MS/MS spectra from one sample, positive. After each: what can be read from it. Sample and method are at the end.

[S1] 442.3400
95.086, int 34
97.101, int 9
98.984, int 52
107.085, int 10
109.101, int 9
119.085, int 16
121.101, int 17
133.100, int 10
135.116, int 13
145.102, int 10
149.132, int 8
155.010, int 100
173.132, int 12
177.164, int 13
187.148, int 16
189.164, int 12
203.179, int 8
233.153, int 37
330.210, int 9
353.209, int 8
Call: Best ion formula, uncertain: C29H45O3+. What was isolated is the M+1 isotope of that ion. Eluted at 5.8 min.

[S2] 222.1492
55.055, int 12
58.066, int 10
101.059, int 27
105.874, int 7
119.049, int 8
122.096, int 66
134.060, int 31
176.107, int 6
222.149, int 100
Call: The ion is C13H20NO2+. This scan alone may not settle the call. Eluted at 1.0 min.
Fragment ions: 222.149 C13H20NO2+ (precursor) | 176.107 C11H14NO+ | 134.060 C8H8NO+ | 122.096 C8H12N+ | 119.049 C8H7O+ | 101.059 C5H9O2+ | 58.066 C3H8N+ | 55.055 C4H7+
Chance of each structure for C13H20NO2 [M]+: Cc1cc(C)[n+](CCCCC(=O)O)c(C)c1 (in silico): 0.12 | something else: 0.88

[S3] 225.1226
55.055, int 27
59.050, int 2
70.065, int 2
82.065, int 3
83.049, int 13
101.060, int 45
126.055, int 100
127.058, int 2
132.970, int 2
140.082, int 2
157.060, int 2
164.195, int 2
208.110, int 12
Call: Low-mass fragments fit 126.055 C6H8NO2+, 101.060 C5H9O2+, 83.049 C5H7O+, 55.055 C4H7+. Tentative formulas, best first: C11H17N2O3+ (78% of fragment height). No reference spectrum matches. Eluted at 1.0 min.

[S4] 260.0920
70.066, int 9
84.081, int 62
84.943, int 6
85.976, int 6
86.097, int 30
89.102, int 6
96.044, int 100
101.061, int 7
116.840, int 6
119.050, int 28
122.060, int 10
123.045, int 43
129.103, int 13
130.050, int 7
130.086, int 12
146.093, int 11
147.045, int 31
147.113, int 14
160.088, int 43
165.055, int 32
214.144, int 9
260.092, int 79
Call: C14H14NO4+; most likely C14H14NO4 as [M]+. No structure assigned. Eluted at 0.5 min.
Fragment ions: 260.092 C14H14NO4+ (precursor) | 165.055 C9H9O3+ | 160.088 C11H12O+• | 147.045 C9H7O2+ | 130.050 C5H8NO3+ | 123.045 C7H7O2+ | 122.060 C7H8NO+ | 119.050 C8H7O+ | 101.061 C5H9O2+ | 96.044 C5H6NO+ | 70.066 C4H8N+
Chance of each structure for C14H14NO4 [M]+: O=C(O)C(Cc1ccc(O)cc1)[n+]1cccc(O)c1 (in silico): 0.21 | something else: 0.79

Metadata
Species: Rattus
Mass spectrometer: Q Exactive
Preparation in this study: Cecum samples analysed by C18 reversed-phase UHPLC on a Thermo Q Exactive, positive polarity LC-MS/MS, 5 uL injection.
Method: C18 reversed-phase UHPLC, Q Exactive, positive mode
Material: cecum
Data set: SEED - Rat Cecum
Keywords: SEED, CMI, rat, cecum
Accession: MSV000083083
